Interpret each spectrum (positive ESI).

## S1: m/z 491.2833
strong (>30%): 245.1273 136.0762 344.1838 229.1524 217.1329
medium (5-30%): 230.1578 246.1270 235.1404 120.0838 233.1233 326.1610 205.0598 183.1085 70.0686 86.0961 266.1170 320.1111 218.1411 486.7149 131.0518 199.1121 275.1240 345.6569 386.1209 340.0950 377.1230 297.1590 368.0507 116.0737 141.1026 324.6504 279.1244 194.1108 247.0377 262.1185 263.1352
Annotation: Ion formula probably C25H39N4O6+. This scan alone may not settle the call. (p = 0.72). RT 2.5 min.
Candidates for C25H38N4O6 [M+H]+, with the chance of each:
- 22% tyrosyl-l-valyl-l-prolyl-l-leucine, CC(C)CC(NC(=O)C1CCCN1C(=O)C(NC(=O)C(N)Cc1ccc(O)cc1)C(C)C)C(=O)O
- 6% CCC(C)C(NC(=O)C1CCCN1C(=O)C(NC(=O)C(N)Cc1ccc(O)cc1)C(C)C)C(=O)O (in silico)
- 72% something else
Fragment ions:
- 326.1610 C16H24NO6+ (C9H15N3 lost)
- 320.1111 C16H18NO6+ (C9H21N3 lost)
- 279.1244 C15H19O5+
- 275.1240 C11H19N2O6+
- 266.1170 C17H16NO2+
- 263.1352 C9H19N4O5+
- 262.1185 C13H16N3O3+
- 246.1270 C18H16N+
- 245.1273 C14H17N2O2+
- 235.1404 C8H19N4O4+
- 233.1233 C8H17N4O4+
- 229.1524 C11H21N2O3+
- 217.1329 C13H17N2O+
- 205.0598 C10H9N2O3+
- 199.1121 C14H15O+
- 183.1085 C4H15N4O4+
- 141.1026 C7H13N2O+
- 136.0762 C8H10NO+
- 86.0961 C5H12N+

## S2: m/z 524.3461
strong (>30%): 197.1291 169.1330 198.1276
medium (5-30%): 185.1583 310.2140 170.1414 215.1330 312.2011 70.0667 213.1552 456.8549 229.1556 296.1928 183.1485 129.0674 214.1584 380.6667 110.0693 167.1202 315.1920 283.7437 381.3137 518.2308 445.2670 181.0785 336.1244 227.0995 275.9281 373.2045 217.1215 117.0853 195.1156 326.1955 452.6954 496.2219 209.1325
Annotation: [M+H]+ of C26H45N5O6; a weak lead is CC(C)CC(NC(=O)C(N)C(C)C)C(=O)N1CCCC1C(=O)NC(C(=O)N1CCCC1C(=O)O)C(C)C or something close to it. This scan alone may not settle the call. (p = 0.55). RT 2.6 min.
Candidates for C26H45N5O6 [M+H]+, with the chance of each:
- 55% CC(C)CC(NC(=O)C(N)C(C)C)C(=O)N1CCCC1C(=O)NC(C(=O)N1CCCC1C(=O)O)C(C)C
- 3% CCC(C)C(NC(=O)C(N)C(C)C)C(=O)N1CCCC1C(=O)NC(C(=O)N1CCCC1C(=O)O)C(C)C (in silico)
- 42% something else
Fragment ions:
- 445.2670 C25H37N2O5+ (CH9N3O lost)
- 373.2045 C16H29N4O6+ (C10H17N lost)
- 326.1955 C17H28NO5+ (C9H18N4O lost)
- 312.2011 C14H26N5O3+
- 310.2140 C16H28N3O3+
- 296.1928 C10H26N5O5+
- 229.1556 C11H21N2O3+
- 227.0995 C5H15N4O6+
- 217.1215 C14H17O2+
- 214.1584 C15H20N+
- 209.1325 C16H17+
- 198.1276 C14H16N+
- 197.1291 C10H17N2O2+
- 195.1156 C15H15+
- 183.1485 C10H19N2O+
- 169.1330 C9H17N2O+
- 129.0674 C5H9N2O2+
- 70.0667 C4H8N+

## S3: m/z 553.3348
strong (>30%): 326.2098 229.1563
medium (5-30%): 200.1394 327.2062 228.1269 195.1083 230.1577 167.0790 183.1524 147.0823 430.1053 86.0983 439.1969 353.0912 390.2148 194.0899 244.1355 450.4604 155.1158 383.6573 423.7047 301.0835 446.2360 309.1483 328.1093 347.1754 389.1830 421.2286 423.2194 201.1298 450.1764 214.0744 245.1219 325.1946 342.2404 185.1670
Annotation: [M+H]+ of C26H44N6O7; a weak lead is CCC(C)C(NC(=O)C(N)CC(N)=O)C(=O)N1CCCC1C(=O)N1CCCC1C(=O)NC(CC(C)C)C(=O)O or something close to it. This scan alone may not settle the call. (p = 0.52). RT 2.6 min.
Candidates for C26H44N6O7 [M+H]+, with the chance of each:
- 28% CCC(C)C(NC(=O)C(N)CC(N)=O)C(=O)N1CCCC1C(=O)N1CCCC1C(=O)NC(CC(C)C)C(=O)O
- 8% CCC(C)C(NC(=O)C1CCCN1C(=O)C1CCCN1C(=O)C(NC(=O)C(N)CC(N)=O)C(C)CC)C(=O)O (in silico)
- 64% something else
Fragment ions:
- 439.1969 C18H27N6O7+ (C8H18 lost)
- 423.2194 C20H31N4O6+ (C6H14N2O lost)
- 421.2286 C22H33N2O6+ (C4H12N4O lost)
- 347.1754 C17H23N4O4+
- 309.1483 C9H21N6O6+
- 244.1355 C15H18NO2+
- 228.1269 C12H14N5+
- 200.1394 C9H18N3O2+
- 195.1083 C5H15N4O4+
- 185.1670 C10H21N2O+
- 147.0823 C10H11O+
- 86.0983 C5H12N+

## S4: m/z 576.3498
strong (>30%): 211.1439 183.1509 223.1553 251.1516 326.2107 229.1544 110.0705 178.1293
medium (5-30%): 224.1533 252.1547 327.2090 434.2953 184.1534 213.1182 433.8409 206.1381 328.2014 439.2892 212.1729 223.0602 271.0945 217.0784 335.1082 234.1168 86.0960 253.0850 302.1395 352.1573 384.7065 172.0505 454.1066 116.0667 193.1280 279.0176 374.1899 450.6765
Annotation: Likely formula C28H45N7O6 ([M+H]+, ion C28H46N7O6+). (p = 0.90). RT 2.6 min.
Candidates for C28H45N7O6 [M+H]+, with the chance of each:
- 18% CC(C)CC(NC(=O)C1CCCN1C(=O)C(CC(C)C)NC(=O)C(N)Cc1cnc[nH]1)C(=O)N1CCCC1C(=O)O
- 7% CCC(C)C(NC(=O)C(N)Cc1cnc[nH]1)C(=O)N1CCCC1C(=O)NC(CC(C)C)C(=O)N1CCCC1C(=O)O (in silico)
- 5% CCC(C)C(NC(=O)C1CCCN1C(=O)C(NC(=O)C(N)Cc1cnc[nH]1)C(C)CC)C(=O)N1CCCC1C(=O)O (in silico)
- 3% CC(C)CC(N)C(=O)NC(Cc1cnc[nH]1)C(=O)N1CCCC1C(=O)NC(CC(C)C)C(=O)N1CCCC1C(=O)O (in silico)
- 67% something else
Fragment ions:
- 439.2892 C22H39N4O5+ (C6H7N3O lost)
- 352.1573 C15H22N5O5+
- 335.1082 C13H15N6O5+
- 229.1544 C11H21N2O3+
- 217.0784 C15H9N2+
- 213.1182 C5H17N4O5+
- 211.1439 C11H19N2O2+
- 183.1509 C10H19N2O+
- 178.1293 C5H16N5O2+
- 172.0505 C9H6N3O+
- 110.0705 C5H8N3+
- 86.0960 C5H12N+

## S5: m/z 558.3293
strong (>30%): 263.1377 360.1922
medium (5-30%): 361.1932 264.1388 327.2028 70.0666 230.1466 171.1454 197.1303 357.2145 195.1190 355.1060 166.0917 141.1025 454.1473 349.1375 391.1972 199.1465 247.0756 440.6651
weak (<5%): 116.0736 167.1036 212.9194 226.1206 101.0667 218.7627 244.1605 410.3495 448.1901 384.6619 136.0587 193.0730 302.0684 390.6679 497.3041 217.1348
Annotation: [M+H]+ of C29H43N5O6; probably CC(C)C(N)C(=O)NC(C(=O)N1CCCC1C(=O)N1CCCC1C(=O)NC(Cc1ccccc1)C(=O)O)C(C)C or a near isomer. This scan alone may not settle the call. (p = 0.74). RT 2.6 min.
Candidates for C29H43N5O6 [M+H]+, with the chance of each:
- 74% CC(C)C(N)C(=O)NC(C(=O)N1CCCC1C(=O)N1CCCC1C(=O)NC(Cc1ccccc1)C(=O)O)C(C)C
- 26% something else
Fragment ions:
- 410.3495 C27H44N3+ (C2N2O6 lost)
- 391.1972 C19H27N4O5+ (C10H17NO lost)
- 360.1922 C19H26N3O4+ (C10H18N2O2 lost)
- 349.1375 C17H21N2O6+
- 247.0756 C17H11O2+
- 217.1348 C13H17N2O+
- 199.1465 C15H19+
- 195.1190 C15H15+
- 193.0730 C8H9N4O2+
- 167.1036 C5H15N2O4+
- 141.1025 C7H13N2O+
- 70.0666 C4H8N+

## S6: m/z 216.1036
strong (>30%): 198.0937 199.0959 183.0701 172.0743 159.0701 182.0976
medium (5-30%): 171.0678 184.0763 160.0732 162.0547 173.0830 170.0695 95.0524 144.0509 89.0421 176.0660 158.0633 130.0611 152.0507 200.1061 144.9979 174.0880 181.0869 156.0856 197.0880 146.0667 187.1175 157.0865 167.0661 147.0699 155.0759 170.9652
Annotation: Ion formula probably C13H14NO2+. RT 2.9 min.

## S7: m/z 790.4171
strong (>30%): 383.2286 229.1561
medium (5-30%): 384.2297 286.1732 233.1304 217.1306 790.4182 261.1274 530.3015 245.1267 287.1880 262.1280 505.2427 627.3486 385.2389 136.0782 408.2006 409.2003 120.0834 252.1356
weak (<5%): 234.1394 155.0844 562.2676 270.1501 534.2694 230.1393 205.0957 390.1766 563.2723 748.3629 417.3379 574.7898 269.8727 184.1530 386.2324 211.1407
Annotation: [M+H]+ of C41H55N7O9; a weak lead is CCC(C)C(NC(=O)C1CCCN1C(=O)CNC(=O)C1CCCN1C(=O)C(Cc1ccccc1)NC(=O)C1CCCN1C(=O)C(N)Cc1ccc(O)cc1)C(=O)O or something close to it. (p = 0.70). RT 3.0 min.
Candidates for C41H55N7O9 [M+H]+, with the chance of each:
- 70% CCC(C)C(NC(=O)C1CCCN1C(=O)CNC(=O)C1CCCN1C(=O)C(Cc1ccccc1)NC(=O)C1CCCN1C(=O)C(N)Cc1ccc(O)cc1)C(=O)O
- 30% something else
Fragment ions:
- 790.4182 C41H56N7O9+ (precursor)
- 217.1306 C8H17N4O3+
- 155.0844 C12H11+

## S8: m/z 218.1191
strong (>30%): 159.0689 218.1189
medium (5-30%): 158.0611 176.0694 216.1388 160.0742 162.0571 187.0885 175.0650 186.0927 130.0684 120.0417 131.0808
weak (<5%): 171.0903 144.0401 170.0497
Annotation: Ion formula probably C13H16NO2+. This scan alone may not settle the call. (p = 0.74). RT 3.0 min.
Candidates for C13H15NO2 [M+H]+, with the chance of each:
- 9% 2-butyl-1-hydroxyquinolin-4-one, CCCCc1cc(=O)c2ccccc2n1O
- 4% CC(C)Cc1cc(=O)c2ccccc2n1O (in silico)
- 87% something else
Fragment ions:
- 218.1189 C13H16NO2+ (precursor)
- 186.0927 C12H12NO+ (CH4O lost)
- 176.0694 C10H10NO2+ (C3H6 lost)
- 158.0611 C10H8NO+ (C3H8O lost)

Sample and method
Organism: Pseudomonas aeruginosa
Acquired on: microTOF LC
Sample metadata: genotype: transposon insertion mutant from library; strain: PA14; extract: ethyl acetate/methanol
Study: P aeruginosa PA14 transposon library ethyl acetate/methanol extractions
